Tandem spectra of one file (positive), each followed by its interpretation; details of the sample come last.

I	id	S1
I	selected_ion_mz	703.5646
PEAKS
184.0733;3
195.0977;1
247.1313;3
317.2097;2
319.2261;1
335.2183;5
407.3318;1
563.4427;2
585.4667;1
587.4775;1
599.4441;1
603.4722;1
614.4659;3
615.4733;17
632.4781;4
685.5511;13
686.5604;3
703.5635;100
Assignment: Ranked ion formulas (unconfirmed): C45H76NaO4+ 0.11. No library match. tR 719 s.

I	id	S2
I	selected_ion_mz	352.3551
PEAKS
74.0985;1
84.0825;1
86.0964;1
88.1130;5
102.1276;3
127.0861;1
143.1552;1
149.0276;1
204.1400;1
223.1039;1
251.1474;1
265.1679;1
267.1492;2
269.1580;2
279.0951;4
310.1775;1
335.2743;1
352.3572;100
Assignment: Small ions: 143.1552 C8H19N2+, 102.1276 C6H16N+, 88.1130 C5H14N+, 86.0964 C5H12N+. Possible markers: 86.0964 (leucine or isoleucine immonium). No confident formula. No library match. tR 739 s.

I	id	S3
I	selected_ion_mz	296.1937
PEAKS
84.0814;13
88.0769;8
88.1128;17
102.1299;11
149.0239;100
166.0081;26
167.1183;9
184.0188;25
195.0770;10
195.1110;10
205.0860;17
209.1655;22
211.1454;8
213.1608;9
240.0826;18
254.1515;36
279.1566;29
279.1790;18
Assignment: Small ions: 88.1128 C5H14N+, 84.0814 C5H10N+. No confident formula. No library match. tR 746 s.

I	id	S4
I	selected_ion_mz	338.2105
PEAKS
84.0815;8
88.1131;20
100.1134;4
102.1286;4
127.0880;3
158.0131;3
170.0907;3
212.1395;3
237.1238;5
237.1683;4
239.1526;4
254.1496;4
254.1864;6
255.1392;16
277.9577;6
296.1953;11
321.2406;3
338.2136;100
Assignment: Small ions: 102.1286 C6H16N+, 84.0815 C5H10N+. Possible markers: 84.0815 (lysine or pipecolate immonium). No confident formula. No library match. tR 753 s.

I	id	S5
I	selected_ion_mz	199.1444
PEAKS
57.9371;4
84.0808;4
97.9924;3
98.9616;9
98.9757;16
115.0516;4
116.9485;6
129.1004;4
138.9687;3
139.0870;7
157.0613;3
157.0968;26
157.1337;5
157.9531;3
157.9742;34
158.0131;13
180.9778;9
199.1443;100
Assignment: Mass differences fit C2H2O to 157.1337, C3H6 to 157.0968. Small ions: 157.1337 C8H17N2O+, 139.0870 C7H11N2O+, 84.0808 C5H10N+. No confident formula. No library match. tR 782 s.

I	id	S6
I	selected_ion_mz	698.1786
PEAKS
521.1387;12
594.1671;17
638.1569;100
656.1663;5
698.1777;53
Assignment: Mass differences fit C2H4O2 to 638.1569. Ranked ion formulas (unconfirmed): C26H36NO21+ 0.12. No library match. tR 868 s.

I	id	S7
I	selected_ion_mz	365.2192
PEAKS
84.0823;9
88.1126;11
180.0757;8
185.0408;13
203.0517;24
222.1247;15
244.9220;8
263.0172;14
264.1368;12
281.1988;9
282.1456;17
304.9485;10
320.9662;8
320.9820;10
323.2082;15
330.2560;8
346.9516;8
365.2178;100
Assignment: Mass differences fit C2H2O to 323.2082. Small ions: 88.1126 C5H14N+. No confident formula. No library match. tR 874 s.

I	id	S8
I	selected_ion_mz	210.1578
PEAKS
59.0520;3
84.0834;2
85.0430;3
108.0563;4 = C5H6N3+
109.0410;7
125.0685;4
126.0661;49 = C5H8N3O+ loss of C6H12
149.0215;2
150.0263;4
151.0876;6 = C8H11N2O+ loss of C3H9N
151.1251;5
168.0760;5
168.1129;40 = C8H14N3O+ loss of C3H6
175.0954;3
193.1147;3
193.1403;7
194.0974;2
210.1596;100 = C11H20N3O+ precursor
Assignment: Ion C11H20N3O+, likely [M+H]+ of C11H19N3O; structure open. Estimated probability 0.79. tR 936 s.

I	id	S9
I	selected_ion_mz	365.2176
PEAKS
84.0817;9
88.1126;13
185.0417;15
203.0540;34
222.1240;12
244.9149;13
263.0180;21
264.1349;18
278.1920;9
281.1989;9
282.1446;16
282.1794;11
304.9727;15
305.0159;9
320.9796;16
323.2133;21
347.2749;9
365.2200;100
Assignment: Small ions: 88.1126 C5H14N+, 84.0817 C5H10N+. Possible markers: 84.0817 (lysine or pipecolate immonium). No confident formula. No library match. tR 1009 s.

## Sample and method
Source: Homo sapiens
Sample: method: reversed-phase LC-MS, positive mode, QTOF; treatment: rest; clinical group: scleroderma, high risk, normal pulmonary pressures; material: plasma
Project: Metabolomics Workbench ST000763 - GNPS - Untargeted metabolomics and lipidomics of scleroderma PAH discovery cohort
